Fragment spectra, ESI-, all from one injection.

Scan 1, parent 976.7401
303.2327 100 C20H31O2-
976.7338 86 precursor
255.2330 30 C16H31O2-
92.9268 11
216.2574 10
94.0115 10
197.1135 10
114.9671 10
321.6638 10
132.1095 9
176.0685 9
Tentative composition C57H103NO9P-. This scan alone may not settle the call. (p = 0.70). Retention 13.2 min. Collision energy 25.
Structure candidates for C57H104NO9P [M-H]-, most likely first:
  6% CCC=CCC=CCC=CCC=CCCCCCCC(=O)OC(COC(=O)CCCCCCCCCCCCCCC)COP(=O)(O)OCCNC(=O)CCCCCCCCCCCCCCC
  3% CCC=CCC=CCC=CCC=CCCCCCCC(=O)OCC(COP(=O)(O)OCCNC(=O)CCCCCCCCC)OC(=O)CCCCCCCCCCCCCCCCCCCCC
  3% CCC=CCC=CCC=CCC=CCCCCCCC(=O)OCC(COP(=O)(O)OCCNC(=O)CCCCCCC)OC(=O)CCCCCCCCCCCCCCCCCCCCCCC
  3% CCC=CCC=CCC=CCC=CCCCCCCC(=O)OCC(COP(=O)(O)OCCNC(=O)CCCCC)OC(=O)CCCCCCCCCCCCCCCCCCCCCCCCC
  3% CCC=CCC=CCC=CCC=CCCCCCCC(=O)OCC(COP(=O)(O)OCCNC(=O)CCCCCCCCCCC)OC(=O)CCCCCCCCCCCCCCCCCCC
  82% not listed

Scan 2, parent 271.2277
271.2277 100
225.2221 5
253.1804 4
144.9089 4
Ion formula C16H31O3-; adduct and structure open. Retention 13.2 min. Collision energy 25.

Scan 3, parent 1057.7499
281.2485 100 C18H33O2-
174.9554 73
1057.7477 40 precursor
327.2336 30 C22H31O2-
255.2333 13 C16H31O2-
301.2081 11
242.9433 8
283.2431 8 C21H31-
279.2329 8 C18H31O2-
146.9606 6
281.2174 3
Ion C62H106O11P-, likely [M-H]- of C62H107O11P; structure open. Likely class: Glycerophospholipids. (p = 0.89). Retention 13.2 min. Collision energy 25.
Structure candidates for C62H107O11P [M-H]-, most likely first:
  23% CCC=CCC=CCC=CCC=CCC=CCC=CCCC(=O)OC(COC(=O)CCCCCCCC=CCCCCCCCC)COP(=O)(O)OCC(CO)OC(=O)CCCCCCCCCCCCCCC
  19% CCC=CCC=CCC=CCC=CCC=CCC=CCCC(=O)OC(COC(=O)CCCCCCCCCCCCCCC)COP(=O)(O)OCC(CO)OC(=O)CCCCCCCC=CCCCCCCCC
  5% CCC=CCC=CCC=CCC=CCC=CCC=CCCC(=O)OCC(COP(=O)(O)OCC(CO)OC(=O)CCCCCCCCCCCCCCC)OC(=O)CCCCCCCC=CCCCCCCCC
  53% not listed

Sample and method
Source: Mus musculus
Mass spectrometer: Thermo Q Exactive Plus Orbitrap
Study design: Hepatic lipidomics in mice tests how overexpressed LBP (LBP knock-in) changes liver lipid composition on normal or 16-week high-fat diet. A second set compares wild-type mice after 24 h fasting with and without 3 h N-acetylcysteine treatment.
Method: negative mode, reversed phase C18
Genotype: wild type
Material: liver
Treatment: 24 h fasting, no NAC
This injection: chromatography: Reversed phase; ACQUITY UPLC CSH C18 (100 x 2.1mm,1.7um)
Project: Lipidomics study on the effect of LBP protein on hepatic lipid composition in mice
